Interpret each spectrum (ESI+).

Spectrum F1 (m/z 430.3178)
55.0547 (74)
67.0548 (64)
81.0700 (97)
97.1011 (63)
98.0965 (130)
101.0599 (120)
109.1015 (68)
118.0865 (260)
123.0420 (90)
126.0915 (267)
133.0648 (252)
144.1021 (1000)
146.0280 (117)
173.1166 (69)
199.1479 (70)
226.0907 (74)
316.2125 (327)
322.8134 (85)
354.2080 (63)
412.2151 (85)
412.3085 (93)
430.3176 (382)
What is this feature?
Candidate ion formulas, none certain: C23H44NO6+ (score 0.56, explains 69%). The first would be C23H43NO6 as [M+H]+. Under C23H44NO6+: main product ions: 316.2125 C16H30NO5+, 199.1479 C15H19+, 173.1166 C9H17O3+, 144.1021 C7H14NO2+, 133.0648 C9H9O+, 126.0915 C7H12NO+, 118.0865 C5H12NO2+, 109.1015 C8H13+, 101.0599 C5H9O2+, 98.0965 C6H12N+, 97.1011 C7H13+, 81.0700 C6H9+, 67.0548 C5H7+, 55.0547 C4H7+. Retention time: 250 s.

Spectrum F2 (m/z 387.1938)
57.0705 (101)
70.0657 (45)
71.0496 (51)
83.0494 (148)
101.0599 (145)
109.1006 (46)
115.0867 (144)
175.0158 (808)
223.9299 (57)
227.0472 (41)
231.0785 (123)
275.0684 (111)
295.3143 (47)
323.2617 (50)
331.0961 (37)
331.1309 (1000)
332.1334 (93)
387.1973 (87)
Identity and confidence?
Tentative composition C21H27N2O5+. Retention time: 326 s.

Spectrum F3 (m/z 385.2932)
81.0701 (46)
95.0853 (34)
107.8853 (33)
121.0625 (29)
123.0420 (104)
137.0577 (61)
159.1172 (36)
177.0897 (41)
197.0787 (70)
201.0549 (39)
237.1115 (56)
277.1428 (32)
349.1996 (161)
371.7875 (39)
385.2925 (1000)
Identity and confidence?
Tentative composition C20H42NaO5+. Another ion of the same compound would help confirm this. (p = 0.52). Retention time: 263 s.
Fragment ions: 385.2925: precursor; 159.1172: C12H15+; 95.0853: C7H11+; 81.0701: C6H9+

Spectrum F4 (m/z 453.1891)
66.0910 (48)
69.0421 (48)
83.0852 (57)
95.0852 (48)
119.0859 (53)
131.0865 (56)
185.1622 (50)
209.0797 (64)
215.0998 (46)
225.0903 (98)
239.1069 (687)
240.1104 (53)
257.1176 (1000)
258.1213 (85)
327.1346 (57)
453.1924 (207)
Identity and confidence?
Tentative composition C24H30NaO7+. (p = 0.63). Retention time: 260 s.
Fragment ions: 453.1924: precursor; 257.1176: C16H17O3+; 239.1069: C16H15O2+; 225.0903: C15H13O2+; 209.0797: C9H14NaO4+; 131.0865: C10H11+; 119.0859: C9H11+; 95.0852: C7H11+; 83.0852: C6H11+

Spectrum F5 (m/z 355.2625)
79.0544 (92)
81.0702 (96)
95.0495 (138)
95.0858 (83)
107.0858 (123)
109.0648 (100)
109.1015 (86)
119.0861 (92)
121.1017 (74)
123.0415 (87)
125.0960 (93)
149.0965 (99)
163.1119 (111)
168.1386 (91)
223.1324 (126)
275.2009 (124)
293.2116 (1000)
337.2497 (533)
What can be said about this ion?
Fragments with one fitting formula: 163.1119 C11H15O+, 149.0965 C10H13O+, 125.0960 C8H13O+, 121.1017 C9H13+, 119.0861 C9H11+, 109.1015 C8H13+, 109.0648 C7H9O+, 107.0858 C8H11+, 95.0858 C7H11+, 95.0495 C6H7O+, 81.0702 C6H9+, 79.0544 C6H7+. Retention time: 243 s.

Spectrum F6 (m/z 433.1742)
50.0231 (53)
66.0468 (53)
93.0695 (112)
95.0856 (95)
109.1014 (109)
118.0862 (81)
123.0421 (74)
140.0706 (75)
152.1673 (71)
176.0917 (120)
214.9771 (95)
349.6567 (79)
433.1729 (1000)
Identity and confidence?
Ion C23H26N2NaO5+, likely [M+Na]+ of C23H26N2O5; structure open. Another ion of the same compound would help confirm this. (p = 0.70). Retention time: 238 s.
Fragment ions: 433.1729: precursor; 176.0917: C7H14NO4+; 140.0706: C7H10NO2+; 123.0421: C5H8NaO2+; 118.0862: C5H12NO2+; 109.1014: C8H13+; 95.0856: C7H11+; 93.0695: C7H9+

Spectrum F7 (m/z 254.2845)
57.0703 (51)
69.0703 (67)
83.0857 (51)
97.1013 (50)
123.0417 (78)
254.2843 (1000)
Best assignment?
Composition C17H36N+; not identified further. (p = 1.00). Retention time: 349 s.
Fragment ions: 254.2843: precursor; 97.1013: C7H13+; 83.0857: C6H11+; 69.0703: C5H9+; 57.0703: C4H9+

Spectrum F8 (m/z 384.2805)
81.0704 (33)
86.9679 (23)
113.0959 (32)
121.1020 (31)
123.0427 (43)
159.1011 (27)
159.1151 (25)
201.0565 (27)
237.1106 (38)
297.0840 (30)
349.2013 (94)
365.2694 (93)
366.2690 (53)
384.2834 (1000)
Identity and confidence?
Mass differences fit H2O to 366.2690. Fragments with one fitting formula: 113.0959 C7H13O+, 81.0704 C6H9+. Retention time: 264 s.

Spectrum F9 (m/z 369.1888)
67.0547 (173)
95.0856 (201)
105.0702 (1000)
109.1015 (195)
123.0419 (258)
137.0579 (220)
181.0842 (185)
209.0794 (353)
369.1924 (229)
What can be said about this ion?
Tentative composition C17H30NaO7+. Another ion of the same compound would help confirm this. (p = 0.65). Retention time: 302 s.
Fragment ions: 369.1924: precursor; 209.0794: C9H14NaO4+; 181.0842: C8H14NaO3+; 137.0579: C6H10NaO2+; 123.0419: C5H8NaO2+; 109.1015: C8H13+; 105.0702: C8H9+; 95.0856: C7H11+; 67.0547: C5H7+

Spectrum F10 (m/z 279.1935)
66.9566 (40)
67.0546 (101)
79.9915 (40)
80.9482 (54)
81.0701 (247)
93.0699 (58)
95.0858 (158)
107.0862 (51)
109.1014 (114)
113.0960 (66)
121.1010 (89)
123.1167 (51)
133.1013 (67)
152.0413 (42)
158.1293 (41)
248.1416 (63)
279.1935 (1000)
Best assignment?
Tentative composition C15H28NaO3+. (p = 0.55). Retention time: 340 s.
Fragment ions: 279.1935: precursor; 133.1013: C10H13+; 123.1167: C9H15+; 121.1010: C9H13+; 113.0960: C7H13O+; 109.1014: C8H13+; 107.0862: C8H11+; 95.0858: C7H11+; 93.0699: C7H9+; 81.0701: C6H9+; 67.0546: C5H7+

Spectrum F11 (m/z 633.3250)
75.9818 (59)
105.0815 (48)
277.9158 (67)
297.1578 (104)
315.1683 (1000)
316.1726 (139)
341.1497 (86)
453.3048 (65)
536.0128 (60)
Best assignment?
Tentative composition C33H46N4NaO7+. Another ion of the same compound would help confirm this. (p = 0.69). Retention time: 271 s.
Fragment ions: 341.1497: C19H21N2O4+; 315.1683: C16H24N2NaO3+; 297.1578: C16H22N2NaO2+

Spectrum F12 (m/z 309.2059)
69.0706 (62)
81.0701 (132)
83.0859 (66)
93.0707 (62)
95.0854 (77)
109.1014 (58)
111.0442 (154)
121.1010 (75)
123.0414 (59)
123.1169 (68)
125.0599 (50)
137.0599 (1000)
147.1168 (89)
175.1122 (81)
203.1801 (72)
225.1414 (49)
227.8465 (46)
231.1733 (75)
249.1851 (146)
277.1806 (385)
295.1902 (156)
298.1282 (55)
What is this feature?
Ion C18H29O4+, likely [M+H]+ of C18H28O4; structure open. (p = 0.77). Retention time: 404 s.
Fragment ions: 295.1902: C17H27O4+; 277.1806: C17H25O3+; 249.1851: C16H25O2+; 203.1801: C15H23+; 175.1122: C12H15O+; 147.1168: C11H15+; 137.0599: C8H9O2+; 125.0599: C7H9O2+; 123.1169: C9H15+; 121.1010: C9H13+; 111.0442: C6H7O2+; 109.1014: C8H13+; 95.0854: C7H11+; 93.0707: C7H9+; 83.0859: C6H11+; 81.0701: C6H9+; 69.0706: C5H9+

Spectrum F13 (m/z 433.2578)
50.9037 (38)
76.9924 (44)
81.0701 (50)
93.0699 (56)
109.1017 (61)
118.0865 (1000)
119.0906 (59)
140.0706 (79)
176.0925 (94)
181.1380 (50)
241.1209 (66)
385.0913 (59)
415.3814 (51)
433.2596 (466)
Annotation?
Tentative composition C23H38NaO6+. Another ion of the same compound would help confirm this. Retention time: 240 s.

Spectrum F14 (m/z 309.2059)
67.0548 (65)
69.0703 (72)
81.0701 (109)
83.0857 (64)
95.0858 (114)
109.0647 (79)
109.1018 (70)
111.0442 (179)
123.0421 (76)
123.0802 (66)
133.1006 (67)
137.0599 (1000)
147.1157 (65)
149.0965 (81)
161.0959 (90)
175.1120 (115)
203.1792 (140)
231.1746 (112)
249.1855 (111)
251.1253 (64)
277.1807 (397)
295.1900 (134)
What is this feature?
Ion C18H29O4+, likely [M+H]+ of C18H28O4; structure open. (p = 0.77). Retention time: 353 s.
Fragment ions: 295.1900: C17H27O4+; 277.1807: C17H25O3+; 249.1855: C16H25O2+; 231.1746: C16H23O+; 203.1792: C15H23+; 175.1120: C12H15O+; 161.0959: C11H13O+; 149.0965: C10H13O+; 137.0599: C8H9O2+; 133.1006: C10H13+; 123.0802: C8H11O+; 111.0442: C6H7O2+; 109.1018: C8H13+; 109.0647: C7H9O+; 95.0858: C7H11+; 83.0857: C6H11+; 81.0701: C6H9+; 69.0703: C5H9+; 67.0548: C5H7+

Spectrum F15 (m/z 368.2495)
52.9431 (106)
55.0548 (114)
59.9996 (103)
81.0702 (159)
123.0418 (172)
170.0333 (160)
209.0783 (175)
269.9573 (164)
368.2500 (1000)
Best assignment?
Tentative composition C19H36NaO5+. What was isolated is the M+1 isotope of that ion. (p = 0.66). Retention time: 295 s.

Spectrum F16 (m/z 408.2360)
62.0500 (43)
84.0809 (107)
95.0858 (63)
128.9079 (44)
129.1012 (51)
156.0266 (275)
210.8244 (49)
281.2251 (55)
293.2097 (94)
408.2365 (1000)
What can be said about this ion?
Tentative composition C20H35NNaO6+. (p = 0.71). Retention time: 350 s.
Fragment ions: 408.2365: precursor; 293.2097: C16H30NaO3+; 156.0266: C4H7NNaO4+; 95.0858: C7H11+; 84.0809: C5H10N+

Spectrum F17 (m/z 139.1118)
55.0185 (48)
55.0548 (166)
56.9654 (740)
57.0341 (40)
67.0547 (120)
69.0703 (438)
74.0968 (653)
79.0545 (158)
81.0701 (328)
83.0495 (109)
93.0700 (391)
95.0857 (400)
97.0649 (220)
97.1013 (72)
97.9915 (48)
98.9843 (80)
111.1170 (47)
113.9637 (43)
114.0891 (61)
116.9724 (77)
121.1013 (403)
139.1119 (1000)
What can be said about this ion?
Composition C9H15O+; not identified further. (p = 1.00). Retention time: 273 s.
Ranked candidates: Trans,cis-2,6-Nonadienal, CCC=CCCC=CC=O as [M+H]+ (0.10); 4-Hydroxynonenal, CCCCCC(O)C=CC=O as [M+H-H2O]+ (0.05); 2-prop-2-enylcyclohexan-1-one, C=CCC1CCCCC1=O as [M+H]+ (0.03); not listed (0.82)
Fragment ions: 139.1119: precursor; 121.1013: C9H13+; 111.1170: C8H15+; 97.1013: C7H13+; 97.0649: C6H9O+; 95.0857: C7H11+; 93.0700: C7H9+; 83.0495: C5H7O+; 81.0701: C6H9+; 79.0545: C6H7+; 69.0703: C5H9+; 67.0547: C5H7+; 57.0341: C3H5O+; 55.0548: C4H7+; 55.0185: C3H3O+

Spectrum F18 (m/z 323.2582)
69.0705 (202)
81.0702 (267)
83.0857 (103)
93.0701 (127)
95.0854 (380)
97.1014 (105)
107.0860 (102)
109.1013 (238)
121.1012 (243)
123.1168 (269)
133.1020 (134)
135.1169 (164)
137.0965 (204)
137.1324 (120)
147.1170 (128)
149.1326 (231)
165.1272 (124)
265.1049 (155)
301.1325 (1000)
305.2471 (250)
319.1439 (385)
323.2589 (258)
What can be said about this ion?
Composition C20H35O3+; not identified further. (p = 1.00). Retention time: 322 s.
Fragment ions: 323.2589: precursor; 305.2471: C20H33O2+; 165.1272: C11H17O+; 149.1326: C11H17+; 147.1170: C11H15+; 137.1324: C10H17+; 137.0965: C9H13O+; 135.1169: C10H15+; 133.1020: C10H13+; 123.1168: C9H15+; 121.1012: C9H13+; 109.1013: C8H13+; 107.0860: C8H11+; 97.1014: C7H13+; 95.0854: C7H11+; 93.0701: C7H9+; 83.0857: C6H11+; 81.0702: C6H9+; 69.0705: C5H9+

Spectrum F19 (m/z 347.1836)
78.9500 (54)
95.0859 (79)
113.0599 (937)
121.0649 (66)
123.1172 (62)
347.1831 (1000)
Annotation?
Fragments with one fitting formula: 123.1172 C9H15+, 121.0649 C8H9O+, 113.0599 C6H9O2+, 95.0859 C7H11+. Retention time: 290 s.

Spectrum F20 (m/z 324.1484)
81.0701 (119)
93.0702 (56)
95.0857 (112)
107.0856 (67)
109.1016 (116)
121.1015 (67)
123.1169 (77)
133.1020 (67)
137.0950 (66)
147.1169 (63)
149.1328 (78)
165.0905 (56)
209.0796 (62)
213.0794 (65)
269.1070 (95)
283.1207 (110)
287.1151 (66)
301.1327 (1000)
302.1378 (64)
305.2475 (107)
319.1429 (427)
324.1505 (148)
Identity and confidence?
Fragments with one fitting formula: 149.1328 C11H17+, 147.1169 C11H15+, 123.1169 C9H15+, 121.1015 C9H13+, 109.1016 C8H13+, 107.0856 C8H11+, 95.0857 C7H11+, 93.0702 C7H9+, 81.0701 C6H9+. Retention time: 324 s.

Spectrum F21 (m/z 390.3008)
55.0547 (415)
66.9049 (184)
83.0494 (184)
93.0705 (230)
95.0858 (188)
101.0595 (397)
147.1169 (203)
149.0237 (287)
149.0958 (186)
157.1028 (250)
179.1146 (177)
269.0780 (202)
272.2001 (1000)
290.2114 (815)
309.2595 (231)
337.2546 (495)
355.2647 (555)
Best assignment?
Tentative composition C24H40NO3+. Class: Steroids and steroid derivatives. (p = 0.79). Retention time: 256 s.
Fragment ions: 355.2647: C24H35O2+; 290.2114: C18H28NO2+; 149.0958: C10H13O+; 149.0237: C8H5O3+; 147.1169: C11H15+; 101.0595: C5H9O2+; 95.0858: C7H11+; 93.0705: C7H9+; 83.0494: C5H7O+; 55.0547: C4H7+

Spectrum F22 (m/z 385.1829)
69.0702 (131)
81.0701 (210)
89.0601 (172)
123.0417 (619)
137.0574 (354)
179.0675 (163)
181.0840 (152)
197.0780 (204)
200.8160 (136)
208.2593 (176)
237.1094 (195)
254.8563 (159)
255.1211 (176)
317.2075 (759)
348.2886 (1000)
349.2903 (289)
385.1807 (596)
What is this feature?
Fragments with one fitting formula: 89.0601 C4H9O2+, 81.0701 C6H9+, 69.0702 C5H9+. Often a marker: 89.0601 (polyethylene glycol unit); isomers are possible. Retention time: 424 s.

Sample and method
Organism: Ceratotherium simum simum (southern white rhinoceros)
Instrument: Q Exactive
Preparation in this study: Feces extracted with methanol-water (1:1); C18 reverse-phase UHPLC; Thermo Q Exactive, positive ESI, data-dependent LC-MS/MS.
Run details: health: healthy; extract: methanol-water (1:1); setting: zoo; latitude and longitude as deposited: 32.88 N, 117.23 W; method: C18 reverse phase, positive ESI, Q Exactive; sex: female; material: feces
Dataset: SD Zoo - Rhino fecal samples 2019
Tags: Rhino, fecal
